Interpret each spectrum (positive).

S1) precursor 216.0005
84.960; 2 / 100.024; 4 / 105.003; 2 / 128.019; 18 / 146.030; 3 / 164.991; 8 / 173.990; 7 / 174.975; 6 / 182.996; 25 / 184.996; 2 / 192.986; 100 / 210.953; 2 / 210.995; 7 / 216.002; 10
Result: Likely inorganic or metal-containing ion. Retention 0.6 min.

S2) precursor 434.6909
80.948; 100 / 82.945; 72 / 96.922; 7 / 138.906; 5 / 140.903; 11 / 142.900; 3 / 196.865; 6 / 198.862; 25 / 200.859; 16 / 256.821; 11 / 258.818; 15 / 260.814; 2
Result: Likely inorganic or metal-containing ion. Retention 0.7 min.

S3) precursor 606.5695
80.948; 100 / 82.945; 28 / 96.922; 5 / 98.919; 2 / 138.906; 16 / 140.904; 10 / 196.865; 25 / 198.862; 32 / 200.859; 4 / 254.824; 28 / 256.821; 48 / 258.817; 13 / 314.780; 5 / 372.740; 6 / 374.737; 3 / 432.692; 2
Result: Likely inorganic or metal-containing ion. Retention 0.7 min.

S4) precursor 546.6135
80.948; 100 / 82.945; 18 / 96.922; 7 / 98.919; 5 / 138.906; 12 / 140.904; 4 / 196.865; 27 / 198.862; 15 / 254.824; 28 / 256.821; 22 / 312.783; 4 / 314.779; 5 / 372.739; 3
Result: Likely inorganic or metal-containing ion. Retention 0.7 min.

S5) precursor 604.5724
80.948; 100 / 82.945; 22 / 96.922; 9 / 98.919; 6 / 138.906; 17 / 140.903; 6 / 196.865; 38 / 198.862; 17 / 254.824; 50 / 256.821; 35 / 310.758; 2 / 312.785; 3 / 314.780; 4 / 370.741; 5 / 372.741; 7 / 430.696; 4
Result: Likely inorganic or metal-containing ion. Retention 0.7 min.

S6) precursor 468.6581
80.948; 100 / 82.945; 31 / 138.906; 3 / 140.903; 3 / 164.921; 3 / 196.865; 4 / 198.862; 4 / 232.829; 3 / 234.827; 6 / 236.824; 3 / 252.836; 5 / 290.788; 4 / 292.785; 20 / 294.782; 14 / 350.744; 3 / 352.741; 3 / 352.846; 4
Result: Likely inorganic or metal-containing ion. Retention 0.7 min.

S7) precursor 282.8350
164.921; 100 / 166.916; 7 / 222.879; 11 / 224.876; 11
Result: Likely inorganic or metal-containing ion. Retention 0.8 min.

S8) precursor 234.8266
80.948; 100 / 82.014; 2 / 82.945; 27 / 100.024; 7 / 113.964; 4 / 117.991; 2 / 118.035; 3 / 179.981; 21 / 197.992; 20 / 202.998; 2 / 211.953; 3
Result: Likely inorganic or metal-containing ion. This scan alone may not settle the call. Retention 0.8 min.

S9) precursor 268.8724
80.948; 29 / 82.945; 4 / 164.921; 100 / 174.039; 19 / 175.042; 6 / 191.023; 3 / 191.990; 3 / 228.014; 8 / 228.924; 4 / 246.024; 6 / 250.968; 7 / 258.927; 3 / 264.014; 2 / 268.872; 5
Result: Likely inorganic or metal-containing ion. Retention 0.9 min.

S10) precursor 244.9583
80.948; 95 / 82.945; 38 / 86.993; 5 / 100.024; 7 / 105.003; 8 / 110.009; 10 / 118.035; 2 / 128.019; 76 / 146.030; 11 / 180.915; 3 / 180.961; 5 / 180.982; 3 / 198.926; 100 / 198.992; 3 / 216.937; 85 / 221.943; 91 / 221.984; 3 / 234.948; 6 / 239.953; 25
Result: Likely inorganic or metal-containing ion. Retention 1.3 min.

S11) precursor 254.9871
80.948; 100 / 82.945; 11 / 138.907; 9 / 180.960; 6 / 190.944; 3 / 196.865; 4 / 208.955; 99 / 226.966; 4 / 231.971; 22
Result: Likely inorganic or metal-containing ion. Retention 1.3 min.

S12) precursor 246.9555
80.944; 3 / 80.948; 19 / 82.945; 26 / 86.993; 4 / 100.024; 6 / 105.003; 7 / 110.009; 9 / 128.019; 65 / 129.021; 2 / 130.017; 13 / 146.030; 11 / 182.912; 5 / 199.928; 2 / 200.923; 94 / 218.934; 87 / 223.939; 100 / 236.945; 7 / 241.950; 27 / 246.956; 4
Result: Likely inorganic or metal-containing ion. Retention 1.3 min.

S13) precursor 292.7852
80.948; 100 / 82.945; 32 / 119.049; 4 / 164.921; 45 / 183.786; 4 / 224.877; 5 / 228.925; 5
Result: Likely inorganic or metal-containing ion. Retention 1.3 min.

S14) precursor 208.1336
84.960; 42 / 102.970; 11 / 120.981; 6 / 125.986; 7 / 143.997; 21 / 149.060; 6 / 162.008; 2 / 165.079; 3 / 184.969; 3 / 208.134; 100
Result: Best ion formula, uncertain: C12H18NO2+. Retention 3.4 min.

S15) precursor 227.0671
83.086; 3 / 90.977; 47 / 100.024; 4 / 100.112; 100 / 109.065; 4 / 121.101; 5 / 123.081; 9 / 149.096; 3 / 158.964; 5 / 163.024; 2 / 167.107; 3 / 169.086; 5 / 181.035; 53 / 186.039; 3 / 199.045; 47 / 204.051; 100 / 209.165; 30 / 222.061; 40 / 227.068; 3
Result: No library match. No confident formula. Retention 5.2 min.

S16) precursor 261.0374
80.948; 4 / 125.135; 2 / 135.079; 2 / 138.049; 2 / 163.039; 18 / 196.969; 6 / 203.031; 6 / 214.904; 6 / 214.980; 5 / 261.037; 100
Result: Main product ions: 203.031 C9H8NaO4+, 163.039 C9H7O3+. Best ion formula, uncertain: C11H10NaO6+. Retention 5.6 min.

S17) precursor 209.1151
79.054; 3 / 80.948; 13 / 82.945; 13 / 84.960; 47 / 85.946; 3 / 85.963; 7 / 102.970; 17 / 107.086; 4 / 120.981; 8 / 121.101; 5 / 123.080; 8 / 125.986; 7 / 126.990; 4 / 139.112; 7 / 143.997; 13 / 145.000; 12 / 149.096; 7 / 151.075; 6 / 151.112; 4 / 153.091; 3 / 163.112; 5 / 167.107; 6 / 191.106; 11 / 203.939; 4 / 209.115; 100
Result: Best ion formula, uncertain: C10H18NaO3+. This spectrum alone may not be enough to confirm it. Retention 6.3 min.

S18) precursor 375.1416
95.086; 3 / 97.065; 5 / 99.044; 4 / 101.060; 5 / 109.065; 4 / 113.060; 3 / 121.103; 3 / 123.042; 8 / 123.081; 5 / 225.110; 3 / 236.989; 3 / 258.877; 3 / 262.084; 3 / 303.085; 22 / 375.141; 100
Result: Main product ions: 303.085 C14H16NaO6+, 109.065 C7H9O+, 101.060 C5H9O2+, 97.065 C6H9O+. Best ion formula, uncertain: C18H24NaO7+. Retention 9.7 min.

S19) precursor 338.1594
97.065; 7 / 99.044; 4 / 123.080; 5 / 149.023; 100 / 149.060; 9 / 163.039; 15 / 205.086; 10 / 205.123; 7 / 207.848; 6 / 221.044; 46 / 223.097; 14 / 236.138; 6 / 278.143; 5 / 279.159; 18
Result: Main product ions: 279.159 C16H23O4+, 223.097 C12H15O4+, 221.044 C11H9O5+, 205.086 C12H13O3+, 163.039 C9H7O3+, 149.023 C8H5O3+. Best ion formula, uncertain: C17H24NO6+. Retention 9.8 min.

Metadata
Source given for the study: Coral
Acquired on: Q Exactive
Dataset: Coral Organelles
